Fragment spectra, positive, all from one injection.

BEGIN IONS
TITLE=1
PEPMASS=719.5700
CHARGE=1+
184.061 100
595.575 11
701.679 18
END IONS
Tentatively the lipid SM 34:1;O3 (C39H79N2O7P, [M+H]+). A better scan would help confirm this. Estimated probability 0.64. Elutes at 1053 s.

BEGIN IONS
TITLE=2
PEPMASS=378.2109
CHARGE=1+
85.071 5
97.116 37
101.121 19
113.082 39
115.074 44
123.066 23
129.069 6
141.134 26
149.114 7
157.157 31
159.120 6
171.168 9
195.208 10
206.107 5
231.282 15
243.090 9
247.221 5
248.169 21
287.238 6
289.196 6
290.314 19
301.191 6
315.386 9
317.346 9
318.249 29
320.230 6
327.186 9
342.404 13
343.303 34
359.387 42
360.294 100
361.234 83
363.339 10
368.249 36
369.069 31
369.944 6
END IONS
Best ion formula, uncertain: C17H32NO8+. A better scan would help confirm this. Elutes at 1055 s.

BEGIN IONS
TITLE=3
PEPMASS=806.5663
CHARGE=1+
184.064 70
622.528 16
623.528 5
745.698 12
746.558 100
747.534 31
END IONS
Best ion formula, uncertain: C46H81NO8P+. Likely class: Glycerophospholipids. A better scan would help confirm this. Estimated probability 0.87. Elutes at 1057 s.

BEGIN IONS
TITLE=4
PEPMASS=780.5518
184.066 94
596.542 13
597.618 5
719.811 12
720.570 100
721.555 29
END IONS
Composition C44H79NO8P+; not identified further. Elutes at 1060 s.

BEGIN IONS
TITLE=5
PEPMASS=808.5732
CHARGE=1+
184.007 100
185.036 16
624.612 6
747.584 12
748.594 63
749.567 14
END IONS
Best ion formula, uncertain: C46H81NO8P+. The selected precursor is its M+2 isotope peak. Estimated probability 0.53. Elutes at 1067 s.

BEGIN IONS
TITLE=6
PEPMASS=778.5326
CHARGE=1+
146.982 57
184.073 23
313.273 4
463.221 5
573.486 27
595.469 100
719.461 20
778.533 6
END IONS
Assigned ions: 573.486 C37H65O4+, 146.982 C2H5NaO4P+. Best ion formula, uncertain: C42H78NNaO8P+. Likely class: Glycerophospholipids. Estimated probability 0.51. Elutes at 1084 s.

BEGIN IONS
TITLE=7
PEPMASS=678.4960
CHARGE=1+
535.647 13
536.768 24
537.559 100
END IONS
Likely inorganic or metal-containing ion. A better scan would help confirm this. Estimated probability 0.78. Elutes at 1089 s.

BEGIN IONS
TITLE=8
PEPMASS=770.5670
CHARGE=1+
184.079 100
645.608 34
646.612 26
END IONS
Best ion formula, uncertain: C43H81NO8P+. Some main peaks are unassigned, so the spectrum may be mixed. Elutes at 1093 s.

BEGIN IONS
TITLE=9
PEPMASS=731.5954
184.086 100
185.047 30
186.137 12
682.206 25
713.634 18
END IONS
Tentatively the lipid SM 36:2;O2 (C41H81N2O6P, [M+H]+). The selected precursor is its M+2 isotope peak. Estimated probability 0.52. Elutes at 1119 s.

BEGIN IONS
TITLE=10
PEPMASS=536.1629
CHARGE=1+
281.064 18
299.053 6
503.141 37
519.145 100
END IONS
Likely siloxane background ion. A better scan would help confirm this. Estimated probability 0.93. Elutes at 1134 s.

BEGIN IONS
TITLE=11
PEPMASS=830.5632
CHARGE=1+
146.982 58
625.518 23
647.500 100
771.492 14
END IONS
Assigned ions: 771.492 C43H73NaO8P+, 625.518 C41H69O4+, 146.982 C2H5NaO4P+. Likely formula C46H82NO8P ([M+Na]+, ion C46H82NNaO8P+). Likely class: Glycerophospholipids. Estimated probability 0.78. Elutes at 1136 s.

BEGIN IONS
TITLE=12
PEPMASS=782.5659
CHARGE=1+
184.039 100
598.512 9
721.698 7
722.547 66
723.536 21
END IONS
Probably PC 36:4, C44H80NO8P, as [M+H]+. Estimated probability 0.76. Elutes at 1138 s.

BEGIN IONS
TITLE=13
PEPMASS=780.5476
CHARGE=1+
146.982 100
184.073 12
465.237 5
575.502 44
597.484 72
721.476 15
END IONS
Assigned ions: 721.476 C39H71NaO8P+, 575.502 C37H67O4+, 465.237 C23H39NaO6P+, 146.982 C2H5NaO4P+. Likely formula C42H80NO8P ([M+Na]+, ion C42H80NNaO8P+). Likely class: Glycerophospholipids. Estimated probability 0.83. Elutes at 1151 s.

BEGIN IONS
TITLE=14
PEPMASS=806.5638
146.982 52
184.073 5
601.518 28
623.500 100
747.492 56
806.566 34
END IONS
Fragments: 747.492 C41H73NaO8P+, 601.518 C39H69O4+, 146.982 C2H5NaO4P+. Probably PC 36:3, C44H82NO8P, as [M+Na]+. Estimated probability 0.83. Elutes at 1153 s.

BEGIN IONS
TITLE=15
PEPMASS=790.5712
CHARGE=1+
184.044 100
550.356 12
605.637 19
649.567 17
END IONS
Best ion formula, uncertain: C46H81NO7P+. A better scan would help confirm this. Elutes at 1154 s.

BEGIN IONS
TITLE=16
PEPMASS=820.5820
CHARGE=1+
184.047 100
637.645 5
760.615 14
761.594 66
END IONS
Best ion formula, uncertain: C47H83NO8P+. A better scan would help confirm this. Elutes at 1163 s.

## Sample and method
Acquired on: LTQ Velos ETD
Run type: pooled QC
Method: LC-MS/MS lipidomics positive mode
Data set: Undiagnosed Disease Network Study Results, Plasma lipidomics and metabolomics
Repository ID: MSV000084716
